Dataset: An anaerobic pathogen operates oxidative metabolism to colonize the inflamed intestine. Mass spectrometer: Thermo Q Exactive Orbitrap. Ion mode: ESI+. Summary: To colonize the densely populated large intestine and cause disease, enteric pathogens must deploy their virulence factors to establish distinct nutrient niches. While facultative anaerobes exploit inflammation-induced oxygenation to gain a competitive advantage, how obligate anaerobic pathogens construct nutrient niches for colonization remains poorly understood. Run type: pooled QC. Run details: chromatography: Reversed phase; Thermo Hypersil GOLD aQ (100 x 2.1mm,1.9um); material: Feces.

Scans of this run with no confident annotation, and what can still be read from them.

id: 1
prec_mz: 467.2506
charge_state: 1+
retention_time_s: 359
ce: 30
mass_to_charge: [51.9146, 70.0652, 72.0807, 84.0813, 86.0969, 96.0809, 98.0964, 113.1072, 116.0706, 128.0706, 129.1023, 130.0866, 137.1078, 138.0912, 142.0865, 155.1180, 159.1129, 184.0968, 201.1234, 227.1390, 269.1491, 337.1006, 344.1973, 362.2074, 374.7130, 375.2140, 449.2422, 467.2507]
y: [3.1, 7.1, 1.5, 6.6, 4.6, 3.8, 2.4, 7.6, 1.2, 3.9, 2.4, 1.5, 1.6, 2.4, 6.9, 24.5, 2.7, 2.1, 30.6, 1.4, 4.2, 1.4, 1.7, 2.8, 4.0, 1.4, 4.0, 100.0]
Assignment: Best ion formula, uncertain: C22H35N4O7+. The call may need more than this one scan. Confidence 0.74.
Candidates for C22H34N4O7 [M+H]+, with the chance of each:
CC(C)CC(NC(=O)C(NC(=O)C(N)Cc1ccccc1)C(C)O)C(=O)NC(CO)C(=O)O (in silico), p=0.07
CCC(C)C(NC(=O)C(NC(=O)C(N)Cc1ccccc1)C(C)O)C(=O)NC(CO)C(=O)O (in silico), p=0.03
other, p=0.90
Annotated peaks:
70.0652 = C4H8N+
72.0807 = C4H10N+
84.0813 = C5H10N+
86.0969 = C5H12N+
96.0809 = C6H10N+
98.0964 = C6H12N+
113.1072 = C6H13N2+
116.0706 = C5H10NO2+
128.0706 = C6H10NO2+
129.1023 = C6H13N2O+
130.0866 = C6H12NO2+
137.1078 = C8H13N2+
138.0912 = C8H12NO+
142.0865 = C7H12NO2+
155.1180 = C8H15N2O+
159.1129 = C7H15N2O2+
184.0968 = C9H14NO3+
201.1234 = C9H17N2O3+
227.1390 = C11H19N2O3+
269.1491 = C13H21N2O4+
344.1973 = C19H26N3O3+
362.2074 = C19H28N3O4+
375.2140 = C17H31N2O7+ loss of C5H4N2
467.2507 = C22H35N4O7+ precursor

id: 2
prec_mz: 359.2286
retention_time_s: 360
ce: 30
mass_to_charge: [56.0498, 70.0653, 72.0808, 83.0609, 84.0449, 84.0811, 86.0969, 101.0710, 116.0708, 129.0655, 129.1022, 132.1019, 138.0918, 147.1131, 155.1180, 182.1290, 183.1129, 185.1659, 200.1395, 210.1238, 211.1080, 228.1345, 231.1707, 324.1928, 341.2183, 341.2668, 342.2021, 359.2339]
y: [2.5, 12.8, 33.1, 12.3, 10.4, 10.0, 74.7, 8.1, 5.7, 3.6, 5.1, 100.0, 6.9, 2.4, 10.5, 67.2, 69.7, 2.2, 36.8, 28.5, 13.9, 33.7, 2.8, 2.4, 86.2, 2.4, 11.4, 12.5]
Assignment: Tentatively Gln-Val-Leu, CC(C)CC(NC(=O)C(NC(=O)C(N)CCC(N)=O)C(C)C)C(=O)O or a related isomer (C16H30N4O5, [M+H]+). Confidence 0.51.
Candidates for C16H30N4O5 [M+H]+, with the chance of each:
Gln-Val-Leu, CC(C)CC(NC(=O)C(NC(=O)C(N)CCC(N)=O)C(C)C)C(=O)O, p=0.33
Gln-Val-Ile, CCC(C)C(NC(=O)C(NC(=O)C(N)CCC(N)=O)C(C)C)C(=O)O, p=0.12
other, p=0.55
Annotated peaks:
70.0653 = C4H8N+
72.0808 = C4H10N+
83.0609 = C4H7N2+
84.0449 = C4H6NO+
84.0811 = C5H10N+
86.0969 = C5H12N+
101.0710 = C4H9N2O+
116.0708 = C5H10NO2+
129.1022 = C6H13N2O+
132.1019 = C6H14NO2+
138.0918 = C8H12NO+
155.1180 = C8H15N2O+
182.1290 = C9H16N3O+
183.1129 = C9H15N2O2+
200.1395 = C9H18N3O2+
210.1238 = C10H16N3O2+
211.1080 = C10H15N2O3+
228.1345 = C10H18N3O3+
341.2183 = C16H29N4O4+ loss of H2O
342.2021 = C16H28N3O5+ loss of NH3

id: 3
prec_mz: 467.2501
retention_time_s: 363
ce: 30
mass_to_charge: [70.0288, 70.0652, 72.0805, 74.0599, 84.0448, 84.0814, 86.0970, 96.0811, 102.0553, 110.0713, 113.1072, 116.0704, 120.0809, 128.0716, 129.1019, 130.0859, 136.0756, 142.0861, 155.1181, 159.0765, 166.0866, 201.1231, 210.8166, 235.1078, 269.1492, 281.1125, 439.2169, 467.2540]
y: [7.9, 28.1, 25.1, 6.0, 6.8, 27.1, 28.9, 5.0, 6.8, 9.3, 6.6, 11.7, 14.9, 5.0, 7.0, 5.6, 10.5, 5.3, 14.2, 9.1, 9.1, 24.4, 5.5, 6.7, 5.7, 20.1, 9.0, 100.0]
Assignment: Small ions: 166.0866 C9H12NO2+, 159.0765 C6H11N2O3+, 155.1181 C8H15N2O+, 142.0861 C7H12NO2+, 136.0756 C8H10NO+, 130.0859 C6H12NO2+, 129.1019 C6H13N2O+, 120.0809 C8H10N+, 116.0704 C5H10NO2+, 113.1072 C6H13N2+, 110.0713 C5H8N3+, 102.0553 C4H8NO2+, 96.0811 C6H10N+, 86.0970 C5H12N+, 84.0448 C4H6NO+, 74.0599 C3H8NO+, 72.0805 C4H10N+, 70.0652 C4H8N+, 70.0288 C3H4NO+.

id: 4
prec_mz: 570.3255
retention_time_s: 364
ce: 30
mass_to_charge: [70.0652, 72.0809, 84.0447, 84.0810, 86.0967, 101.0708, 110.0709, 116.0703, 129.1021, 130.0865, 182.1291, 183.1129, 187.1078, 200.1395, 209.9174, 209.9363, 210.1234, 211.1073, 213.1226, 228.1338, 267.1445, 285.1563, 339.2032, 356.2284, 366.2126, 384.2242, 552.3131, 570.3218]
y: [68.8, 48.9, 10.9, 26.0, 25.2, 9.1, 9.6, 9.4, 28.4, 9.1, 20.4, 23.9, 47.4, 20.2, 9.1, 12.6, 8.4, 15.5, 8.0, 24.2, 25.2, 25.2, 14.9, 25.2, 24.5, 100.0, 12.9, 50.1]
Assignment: Likely formula C25H43N7O8 ([M+H]+, ion C25H44N7O8+). Class: Polypeptides. This scan alone may not settle the call. Confidence 0.87.
Annotated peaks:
70.0652 = C4H8N+
72.0809 = C4H10N+
84.0447 = C4H6NO+
84.0810 = C5H10N+
86.0967 = C5H12N+
101.0708 = C4H9N2O+
110.0709 = C5H8N3+
116.0703 = C5H10NO2+
129.1021 = C6H13N2O+
130.0865 = C6H12NO2+
182.1291 = C9H16N3O+
183.1129 = C9H15N2O2+
187.1078 = C8H15N2O3+
200.1395 = C9H18N3O2+
210.1234 = C10H16N3O2+
211.1073 = C10H15N2O3+
228.1338 = C10H18N3O3+
285.1563 = C12H21N4O4+
339.2032 = C16H27N4O4+
366.2126 = C16H32NO8+
384.2242 = C17H30N5O5+
552.3131 = C25H42N7O7+ loss of H2O
570.3218 = C25H44N7O8+ precursor

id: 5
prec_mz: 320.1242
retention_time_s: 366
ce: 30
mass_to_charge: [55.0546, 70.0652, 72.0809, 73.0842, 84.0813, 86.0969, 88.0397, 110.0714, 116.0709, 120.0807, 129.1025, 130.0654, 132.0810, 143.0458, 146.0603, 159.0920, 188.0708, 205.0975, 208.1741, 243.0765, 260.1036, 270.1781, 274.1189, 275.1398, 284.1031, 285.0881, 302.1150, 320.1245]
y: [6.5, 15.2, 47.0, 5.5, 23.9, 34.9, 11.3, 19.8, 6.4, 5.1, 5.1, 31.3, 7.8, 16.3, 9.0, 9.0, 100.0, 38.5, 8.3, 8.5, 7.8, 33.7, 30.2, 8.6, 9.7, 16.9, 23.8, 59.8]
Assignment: Tentatively aspartyltryptophan, NC(CC(=O)O)C(=O)NC(Cc1c[nH]c2ccccc12)C(=O)O or a related isomer (C15H17N3O5, [M+H]+). Class: Carboxylic acids and derivatives. Confidence 0.70.
Candidates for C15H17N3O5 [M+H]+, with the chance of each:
aspartyltryptophan, NC(CC(=O)O)C(=O)NC(Cc1c[nH]c2ccccc12)C(=O)O, p=0.70
NC(CC(=O)NC(Cc1c[nH]c2ccccc12)C(=O)O)C(=O)O, p=0.03
other, p=0.27
Annotated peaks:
55.0546 = C4H7+
70.0652 = C4H8N+
72.0809 = C4H10N+
84.0813 = C5H10N+
86.0969 = C5H12N+
88.0397 = C3H6NO2+
110.0714 = C5H8N3+
116.0709 = C5H10NO2+
120.0807 = C8H10N+
129.1025 = C6H13N2O+
130.0654 = C9H8N+
132.0810 = C9H10N+
143.0458 = C5H7N2O3+
146.0603 = C9H8NO+
159.0920 = C10H11N2+
188.0708 = C11H10NO2+
205.0975 = C11H13N2O2+
243.0765 = C13H11N2O3+ loss of C2H7NO2
260.1036 = C13H14N3O3+ loss of C2H4O2
274.1189 = C14H16N3O3+ loss of CH2O2
284.1031 = C15H14N3O3+ loss of 2 H2O
285.0881 = C15H13N2O4+ loss of H2O + NH3
320.1245 = C15H18N3O5+ precursor

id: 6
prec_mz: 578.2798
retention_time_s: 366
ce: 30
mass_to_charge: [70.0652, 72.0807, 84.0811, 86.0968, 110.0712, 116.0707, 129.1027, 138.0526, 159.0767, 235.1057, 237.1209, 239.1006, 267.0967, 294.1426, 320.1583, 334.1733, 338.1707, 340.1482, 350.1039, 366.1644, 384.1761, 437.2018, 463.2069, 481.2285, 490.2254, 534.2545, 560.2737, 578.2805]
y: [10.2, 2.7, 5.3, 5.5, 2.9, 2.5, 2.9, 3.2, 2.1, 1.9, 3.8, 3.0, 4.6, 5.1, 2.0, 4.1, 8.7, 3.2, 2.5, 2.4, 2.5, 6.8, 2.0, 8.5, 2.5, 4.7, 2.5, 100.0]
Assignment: Likely formula C25H41N5O9 ([M+Na]+, ion C25H41N5NaO9+). Confidence 0.89.
Annotated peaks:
70.0652 = C4H8N+
72.0807 = C4H10N+
84.0811 = C5H10N+
86.0968 = C5H12N+
110.0712 = C5H8N3+
116.0707 = C5H10NO2+
129.1027 = C6H13N2O+
138.0526 = C5H9NNaO2+
159.0767 = C6H11N2O3+
235.1057 = C10H16N2NaO3+
237.1209 = C10H18N2NaO3+
239.1006 = C9H16N2NaO4+
267.0967 = C10H13N5O4+•
294.1426 = C12H21N3NaO4+
320.1583 = C14H23N3NaO4+
338.1707 = C16H24N3O5+
340.1482 = C13H23N3NaO6+
366.1644 = C15H25N3NaO6+
384.1761 = C17H26N3O7+
437.2018 = C18H30N4NaO7+
534.2545 = C23H37N5NaO8+ loss of C2H4O
578.2805 = C25H41N5NaO9+ precursor

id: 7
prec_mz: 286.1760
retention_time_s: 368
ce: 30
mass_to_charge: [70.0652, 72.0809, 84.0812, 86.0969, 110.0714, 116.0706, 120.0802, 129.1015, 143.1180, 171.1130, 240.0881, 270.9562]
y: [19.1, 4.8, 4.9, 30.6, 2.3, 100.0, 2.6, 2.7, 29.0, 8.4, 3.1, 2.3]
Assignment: Tentatively Ala-Val-Pro, CC(N)C(=O)NC(C(=O)N1CCCC1C(=O)O)C(C)C or a related isomer (C13H23N3O4, [M+H]+). Class: Carboxylic acids and derivatives. Confidence 0.51.
Candidates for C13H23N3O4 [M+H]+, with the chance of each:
Ala-Val-Pro, CC(N)C(=O)NC(C(=O)N1CCCC1C(=O)O)C(C)C, p=0.51
Val-Ala-Pro, CC(NC(=O)C(N)C(C)C)C(=O)N1CCCC1C(=O)O, p=0.04
CC(C)CC(N)C(=O)NCC(=O)N1CCCC1C(=O)O, p=0.04
other, p=0.41
Annotated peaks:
70.0652 = C4H8N+
72.0809 = C4H10N+
84.0812 = C5H10N+
86.0969 = C5H12N+
116.0706 = C5H10NO2+
143.1180 = C7H15N2O+
171.1130 = C8H15N2O2+

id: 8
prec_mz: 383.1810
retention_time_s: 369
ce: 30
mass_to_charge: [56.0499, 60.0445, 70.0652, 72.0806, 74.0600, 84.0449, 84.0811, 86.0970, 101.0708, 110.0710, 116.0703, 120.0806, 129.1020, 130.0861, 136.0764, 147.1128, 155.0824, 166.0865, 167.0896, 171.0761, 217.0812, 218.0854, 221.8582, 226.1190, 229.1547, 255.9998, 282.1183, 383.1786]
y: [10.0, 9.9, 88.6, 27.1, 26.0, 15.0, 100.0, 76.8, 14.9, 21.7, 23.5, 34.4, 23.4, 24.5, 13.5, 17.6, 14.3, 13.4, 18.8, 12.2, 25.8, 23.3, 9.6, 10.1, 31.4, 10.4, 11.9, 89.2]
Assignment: Small ions: 171.0761 C7H11N2O3+, 166.0865 C9H12NO2+, 147.1128 C6H15N2O2+, 130.0861 C6H12NO2+, 129.1020 C6H13N2O+, 120.0806 C8H10N+, 116.0703 C5H10NO2+, 110.0710 C5H8N3+, 101.0708 C4H9N2O+, 86.0970 C5H12N+, 84.0811 C5H10N+, 84.0449 C4H6NO+, 74.0600 C3H8NO+, 72.0806 C4H10N+, 70.0652 C4H8N+, 60.0445 C2H6NO+, 56.0499 C3H6N+. The spectrum may be mixed.

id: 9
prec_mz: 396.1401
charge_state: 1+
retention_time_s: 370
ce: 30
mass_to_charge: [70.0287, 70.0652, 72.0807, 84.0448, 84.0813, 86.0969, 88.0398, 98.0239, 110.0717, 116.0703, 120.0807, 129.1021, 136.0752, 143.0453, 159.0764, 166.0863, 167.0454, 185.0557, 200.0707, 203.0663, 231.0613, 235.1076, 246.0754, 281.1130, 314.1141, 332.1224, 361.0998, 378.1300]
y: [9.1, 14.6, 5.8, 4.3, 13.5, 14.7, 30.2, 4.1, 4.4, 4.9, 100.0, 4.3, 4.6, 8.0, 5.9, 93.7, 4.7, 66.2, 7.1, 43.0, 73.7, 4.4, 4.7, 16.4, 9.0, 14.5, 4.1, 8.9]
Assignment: Tentatively Asp-Asp-Phe, NC(CC(=O)O)C(=O)NC(CC(=O)O)C(=O)NC(Cc1ccccc1)C(=O)O or a related isomer (C17H21N3O8, [M+H]+). Class: Polypeptides. Confidence 0.64.
Candidates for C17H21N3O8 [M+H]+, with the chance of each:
Asp-Asp-Phe, NC(CC(=O)O)C(=O)NC(CC(=O)O)C(=O)NC(Cc1ccccc1)C(=O)O, p=0.64
other, p=0.36
Annotated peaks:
70.0287 = C3H4NO+
70.0652 = C4H8N+
72.0807 = C4H10N+
84.0448 = C4H6NO+
84.0813 = C5H10N+
86.0969 = C5H12N+
88.0398 = C3H6NO2+
98.0239 = C4H4NO2+
110.0717 = C5H8N3+
116.0703 = C5H10NO2+
120.0807 = C8H10N+
129.1021 = C6H13N2O+
136.0752 = C8H10NO+
143.0453 = C5H7N2O3+
159.0764 = C6H11N2O3+
166.0863 = C9H12NO2+
167.0454 = C7H7N2O3+
185.0557 = C7H9N2O4+
200.0707 = C12H10NO2+
203.0663 = C7H11N2O5+
231.0613 = C8H11N2O6+
235.1076 = C12H15N2O3+
246.0754 = C13H12NO4+
281.1130 = C13H17N2O5+
314.1141 = C16H16N3O4+ loss of CH6O4
332.1224 = C13H20N2O8+•
378.1300 = C17H20N3O7+ loss of H2O

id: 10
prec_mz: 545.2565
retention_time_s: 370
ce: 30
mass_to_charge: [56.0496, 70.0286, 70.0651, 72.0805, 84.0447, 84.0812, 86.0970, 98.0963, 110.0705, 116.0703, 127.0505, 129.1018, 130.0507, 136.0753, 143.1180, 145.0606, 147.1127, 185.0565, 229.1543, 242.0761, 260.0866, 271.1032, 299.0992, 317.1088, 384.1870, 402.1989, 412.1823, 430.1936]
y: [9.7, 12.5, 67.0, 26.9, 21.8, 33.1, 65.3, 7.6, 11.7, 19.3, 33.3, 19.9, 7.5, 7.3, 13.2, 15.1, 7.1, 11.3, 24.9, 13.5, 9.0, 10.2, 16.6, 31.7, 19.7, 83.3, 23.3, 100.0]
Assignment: Likely formula C22H36N6O10 ([M+H]+, ion C22H37N6O10+). Confidence 0.70.
Annotated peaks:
56.0496 = C3H6N+
70.0286 = C3H4NO+
70.0651 = C4H8N+
72.0805 = C4H10N+
84.0447 = C4H6NO+
84.0812 = C5H10N+
86.0970 = C5H12N+
98.0963 = C6H12N+
110.0705 = C5H8N3+
116.0703 = C5H10NO2+
127.0505 = C5H7N2O2+
129.1018 = C6H13N2O+
130.0507 = C5H8NO3+
136.0753 = C8H10NO+
143.1180 = C7H15N2O+
145.0606 = C5H9N2O3+
147.1127 = C6H15N2O2+
229.1543 = C11H21N2O3+
242.0761 = C7H10N6O4+•
299.0992 = C11H15N4O6+
317.1088 = C11H17N4O7+
402.1989 = C16H28N5O7+
412.1823 = C17H26N5O7+
430.1936 = C17H28N5O8+

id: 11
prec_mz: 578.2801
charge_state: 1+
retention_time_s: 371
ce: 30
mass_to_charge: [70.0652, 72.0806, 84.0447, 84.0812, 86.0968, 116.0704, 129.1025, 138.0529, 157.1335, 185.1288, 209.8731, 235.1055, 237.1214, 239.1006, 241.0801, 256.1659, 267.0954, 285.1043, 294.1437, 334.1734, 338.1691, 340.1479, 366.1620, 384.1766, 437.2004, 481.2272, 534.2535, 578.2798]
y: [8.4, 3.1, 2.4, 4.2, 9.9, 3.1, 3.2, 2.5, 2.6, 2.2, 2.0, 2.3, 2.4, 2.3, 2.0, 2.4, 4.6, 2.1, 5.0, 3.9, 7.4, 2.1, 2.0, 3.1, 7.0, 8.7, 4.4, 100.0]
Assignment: Likely formula C25H41N5O9 ([M+Na]+, ion C25H41N5NaO9+). Confidence 0.89.
Annotated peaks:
70.0652 = C4H8N+
72.0806 = C4H10N+
84.0447 = C4H6NO+
84.0812 = C5H10N+
86.0968 = C5H12N+
116.0704 = C5H10NO2+
129.1025 = C6H13N2O+
138.0529 = C5H9NNaO2+
157.1335 = C8H17N2O+
185.1288 = C9H17N2O2+
235.1055 = C10H16N2NaO3+
237.1214 = C10H18N2NaO3+
239.1006 = C9H16N2NaO4+
241.0801 = C8H14N2NaO5+
256.1659 = C12H22N3O3+
267.0954 = C10H16N2NaO5+
285.1043 = C7H17N4O8+
338.1691 = C14H25N3NaO5+
340.1479 = C13H23N3NaO6+
366.1620 = C12H24N5O8+
384.1766 = C17H26N3O7+
437.2004 = C18H30N4NaO7+
481.2272 = C20H34N4NaO8+ loss of C5H7NO
534.2535 = C23H37N5NaO8+ loss of C2H4O
578.2798 = C25H41N5NaO9+ precursor

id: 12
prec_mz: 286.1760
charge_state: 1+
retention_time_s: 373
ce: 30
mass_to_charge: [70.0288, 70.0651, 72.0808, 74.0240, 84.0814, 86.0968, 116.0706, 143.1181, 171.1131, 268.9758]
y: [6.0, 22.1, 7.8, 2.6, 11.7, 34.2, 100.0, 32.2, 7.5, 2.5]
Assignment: Tentatively Ala-Val-Pro, CC(N)C(=O)NC(C(=O)N1CCCC1C(=O)O)C(C)C or a related isomer (C13H23N3O4, [M+H]+). Class: Carboxylic acids and derivatives. Confidence 0.51.
Candidates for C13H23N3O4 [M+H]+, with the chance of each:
Ala-Val-Pro, CC(N)C(=O)NC(C(=O)N1CCCC1C(=O)O)C(C)C, p=0.51
Val-Ala-Pro, CC(NC(=O)C(N)C(C)C)C(=O)N1CCCC1C(=O)O, p=0.04
CC(C)CC(N)C(=O)NCC(=O)N1CCCC1C(=O)O, p=0.04
other, p=0.41
Annotated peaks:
70.0288 = C3H4NO+
70.0651 = C4H8N+
72.0808 = C4H10N+
84.0814 = C5H10N+
86.0968 = C5H12N+
116.0706 = C5H10NO2+
143.1181 = C7H15N2O+
171.1131 = C8H15N2O2+

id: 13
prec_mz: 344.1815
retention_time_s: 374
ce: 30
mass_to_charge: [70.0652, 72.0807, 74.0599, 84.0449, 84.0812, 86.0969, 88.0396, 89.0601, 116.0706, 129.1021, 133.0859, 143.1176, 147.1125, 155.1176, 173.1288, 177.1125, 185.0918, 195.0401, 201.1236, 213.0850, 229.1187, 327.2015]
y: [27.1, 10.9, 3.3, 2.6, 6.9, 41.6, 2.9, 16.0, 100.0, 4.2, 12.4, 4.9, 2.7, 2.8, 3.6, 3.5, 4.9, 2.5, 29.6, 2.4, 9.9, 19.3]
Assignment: Tentatively Asp-Ile-Pro, CCC(C)C(NC(=O)C(N)CC(=O)O)C(=O)N1CCCC1C(=O)O or a related isomer (C15H25N3O6, [M+H]+). Class: Carboxylic acids and derivatives. Confidence 0.54.
Candidates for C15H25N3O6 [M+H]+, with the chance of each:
Asp-Ile-Pro, CCC(C)C(NC(=O)C(N)CC(=O)O)C(=O)N1CCCC1C(=O)O, p=0.54
Asp-Leu-Pro, CC(C)CC(NC(=O)C(N)CC(=O)O)C(=O)N1CCCC1C(=O)O, p=0.05
other, p=0.41
Annotated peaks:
70.0652 = C4H8N+
72.0807 = C4H10N+
84.0812 = C5H10N+
86.0969 = C5H12N+
89.0601 = C4H9O2+
116.0706 = C5H10NO2+
129.1021 = C6H13N2O+
133.0859 = C6H13O3+
143.1176 = C7H15N2O+
185.0918 = C8H13N2O3+
201.1236 = C9H17N2O3+
229.1187 = C10H17N2O4+

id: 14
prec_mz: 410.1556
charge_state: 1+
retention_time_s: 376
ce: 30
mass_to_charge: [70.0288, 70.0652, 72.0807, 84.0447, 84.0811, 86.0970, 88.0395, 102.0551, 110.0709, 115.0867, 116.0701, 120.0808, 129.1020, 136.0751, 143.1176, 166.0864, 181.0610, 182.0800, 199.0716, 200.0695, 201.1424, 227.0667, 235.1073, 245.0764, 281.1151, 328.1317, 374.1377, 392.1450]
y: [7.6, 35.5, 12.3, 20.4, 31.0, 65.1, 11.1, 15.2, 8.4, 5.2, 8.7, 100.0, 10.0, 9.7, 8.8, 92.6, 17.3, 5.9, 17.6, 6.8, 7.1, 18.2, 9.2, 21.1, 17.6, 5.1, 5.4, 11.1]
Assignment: Tentatively Glu-Asp-Phe, NC(CCC(=O)O)C(=O)NC(CC(=O)O)C(=O)NC(Cc1ccccc1)C(=O)O or a related isomer (C18H23N3O8, [M+H]+). Class: Polypeptides. Confidence 0.70.
Candidates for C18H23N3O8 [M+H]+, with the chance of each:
Glu-Asp-Phe, NC(CCC(=O)O)C(=O)NC(CC(=O)O)C(=O)NC(Cc1ccccc1)C(=O)O, p=0.70
other, p=0.30
Annotated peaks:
70.0288 = C3H4NO+
70.0652 = C4H8N+
72.0807 = C4H10N+
84.0447 = C4H6NO+
84.0811 = C5H10N+
86.0970 = C5H12N+
88.0395 = C3H6NO2+
102.0551 = C4H8NO2+
110.0709 = C5H8N3+
115.0867 = C5H11N2O+
116.0701 = C5H10NO2+
120.0808 = C8H10N+
129.1020 = C6H13N2O+
136.0751 = C8H10NO+
143.1176 = C7H15N2O+
166.0864 = C9H12NO2+
181.0610 = C8H9N2O3+
199.0716 = C8H11N2O4+
227.0667 = C9H11N2O5+
235.1073 = C12H15N2O3+
245.0764 = C9H13N2O6+
392.1450 = C18H22N3O7+ loss of H2O

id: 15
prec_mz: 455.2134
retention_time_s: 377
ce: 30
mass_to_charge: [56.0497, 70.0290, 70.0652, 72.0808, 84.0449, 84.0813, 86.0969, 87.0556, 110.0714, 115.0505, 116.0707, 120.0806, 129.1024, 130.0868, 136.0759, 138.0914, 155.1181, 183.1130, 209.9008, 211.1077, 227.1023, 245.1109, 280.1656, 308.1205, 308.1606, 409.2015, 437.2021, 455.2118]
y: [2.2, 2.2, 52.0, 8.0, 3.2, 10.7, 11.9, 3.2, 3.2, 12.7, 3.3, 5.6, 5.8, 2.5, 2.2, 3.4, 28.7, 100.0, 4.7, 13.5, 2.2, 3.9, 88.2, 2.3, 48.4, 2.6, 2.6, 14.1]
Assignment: Best ion formula, uncertain: C20H31N4O8+. Confidence 0.56.
Annotated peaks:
70.0652 = C4H8N+
72.0808 = C4H10N+
84.0813 = C5H10N+
86.0969 = C5H12N+
115.0505 = C4H7N2O2+
120.0806 = C8H10N+
129.1024 = C6H13N2O+
155.1181 = C8H15N2O+
183.1130 = C9H15N2O2+
211.1077 = C10H15N2O3+
280.1656 = C14H22N3O3+
308.1606 = C15H22N3O4+
455.2118 = C20H31N4O8+ precursor

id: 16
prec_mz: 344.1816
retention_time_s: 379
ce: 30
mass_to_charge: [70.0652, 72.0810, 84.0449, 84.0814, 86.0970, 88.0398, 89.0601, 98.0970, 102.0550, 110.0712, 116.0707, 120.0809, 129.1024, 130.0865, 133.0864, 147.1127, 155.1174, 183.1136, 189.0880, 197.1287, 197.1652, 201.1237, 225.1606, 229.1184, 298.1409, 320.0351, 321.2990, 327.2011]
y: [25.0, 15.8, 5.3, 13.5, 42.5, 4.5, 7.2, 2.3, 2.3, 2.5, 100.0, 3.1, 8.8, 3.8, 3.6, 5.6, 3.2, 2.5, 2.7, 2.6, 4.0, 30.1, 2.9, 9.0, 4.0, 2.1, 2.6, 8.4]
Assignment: Tentatively Asp-Ile-Pro, CCC(C)C(NC(=O)C(N)CC(=O)O)C(=O)N1CCCC1C(=O)O or a related isomer (C15H25N3O6, [M+H]+). Class: Carboxylic acids and derivatives. Confidence 0.55.
Candidates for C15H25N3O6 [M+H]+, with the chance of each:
Asp-Ile-Pro, CCC(C)C(NC(=O)C(N)CC(=O)O)C(=O)N1CCCC1C(=O)O, p=0.55
Asp-Leu-Pro, CC(C)CC(NC(=O)C(N)CC(=O)O)C(=O)N1CCCC1C(=O)O, p=0.05
other, p=0.40
Annotated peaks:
70.0652 = C4H8N+
72.0810 = C4H10N+
84.0449 = C4H6NO+
84.0814 = C5H10N+
86.0970 = C5H12N+
88.0398 = C3H6NO2+
89.0601 = C4H9O2+
116.0707 = C5H10NO2+
129.1024 = C6H13N2O+
147.1127 = C6H15N2O2+
197.1652 = C11H21N2O+
201.1237 = C9H17N2O3+
229.1184 = C10H17N2O4+

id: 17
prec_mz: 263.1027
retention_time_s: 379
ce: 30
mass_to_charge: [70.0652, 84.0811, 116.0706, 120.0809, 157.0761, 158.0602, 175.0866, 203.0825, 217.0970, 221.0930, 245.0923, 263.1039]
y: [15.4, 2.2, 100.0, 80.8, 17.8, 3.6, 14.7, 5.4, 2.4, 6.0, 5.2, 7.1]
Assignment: Likely formula C13H14N2O4 ([M+H]+, ion C13H15N2O4+). Confidence 0.72. The spectrum may be mixed.
Candidates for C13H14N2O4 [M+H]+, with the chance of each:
CC(=O)N1C(C(=O)O)CC2(O)c3ccccc3NC12, p=0.16
other, p=0.84
Annotated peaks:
70.0652 = C4H8N+
116.0706 = C5H10NO2+
120.0809 = C8H10N+
157.0761 = C10H9N2+
175.0866 = C10H11N2O+ loss of C3H4O3
203.0825 = C11H11N2O2+ loss of C2H4O2
221.0930 = C11H13N2O3+ loss of C2H2O
245.0923 = C13H13N2O3+ loss of H2O
263.1039 = C13H15N2O4+ precursor

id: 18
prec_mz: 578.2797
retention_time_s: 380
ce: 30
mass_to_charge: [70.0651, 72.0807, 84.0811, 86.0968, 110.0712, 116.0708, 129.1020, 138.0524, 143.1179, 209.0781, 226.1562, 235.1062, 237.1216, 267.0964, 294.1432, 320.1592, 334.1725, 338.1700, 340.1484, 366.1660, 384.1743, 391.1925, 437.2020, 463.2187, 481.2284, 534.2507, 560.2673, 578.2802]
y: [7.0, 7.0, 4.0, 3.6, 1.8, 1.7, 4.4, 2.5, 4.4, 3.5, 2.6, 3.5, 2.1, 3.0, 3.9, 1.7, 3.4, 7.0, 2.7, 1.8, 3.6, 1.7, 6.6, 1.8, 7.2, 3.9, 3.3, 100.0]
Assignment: Likely formula C25H41N5O9 ([M+Na]+, ion C25H41N5NaO9+). Confidence 0.88.
Annotated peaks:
70.0651 = C4H8N+
72.0807 = C4H10N+
84.0811 = C5H10N+
86.0968 = C5H12N+
110.0712 = C5H8N3+
116.0708 = C5H10NO2+
129.1020 = C6H13N2O+
138.0524 = C5H9NNaO2+
143.1179 = C7H15N2O+
209.0781 = C9H14NaO4+
235.1062 = C10H16N2NaO3+
237.1216 = C10H18N2NaO3+
267.0964 = C10H13N5O4+•
294.1432 = C12H21N3NaO4+
320.1592 = C14H23N3NaO4+
334.1725 = C12H24N5O6+
340.1484 = C13H23N3NaO6+
366.1660 = C17H24N3O6+
384.1743 = C15H27N3NaO7+
463.2187 = C22H31N4O7+
578.2802 = C25H41N5NaO9+ precursor

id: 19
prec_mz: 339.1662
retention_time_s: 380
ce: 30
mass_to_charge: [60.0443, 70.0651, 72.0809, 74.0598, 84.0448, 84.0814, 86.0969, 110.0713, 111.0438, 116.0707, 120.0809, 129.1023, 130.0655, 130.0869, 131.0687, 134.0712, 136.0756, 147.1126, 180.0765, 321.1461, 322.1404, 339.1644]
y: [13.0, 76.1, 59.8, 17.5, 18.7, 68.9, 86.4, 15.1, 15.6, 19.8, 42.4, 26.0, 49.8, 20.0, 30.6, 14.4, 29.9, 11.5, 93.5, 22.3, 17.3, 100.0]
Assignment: Candidate ion formulas, none certain: C15H23N4O5+, score 0.91. The first would be C15H22N4O5 as [M+H]+. Under C15H23N4O5+: fragment formulas: 322.1404 C15H20N3O5+, 180.0765 C8H10N3O2+, 147.1126 C6H15N2O2+, 136.0756 C8H10NO+, 134.0712 C7H8N3+, 130.0869 C6H12NO2+, 130.0655 C9H8N+, 129.1023 C6H13N2O+, 120.0809 C8H10N+, 116.0707 C5H10NO2+, 111.0438 C6H7O2+, 110.0713 C5H8N3+, 86.0969 C5H12N+, 84.0814 C5H10N+, 84.0448 C4H6NO+, 74.0598 C3H8NO+, 72.0809 C4H10N+, 70.0651 C4H8N+, 60.0443 C2H6NO+. The spectrum may be mixed.
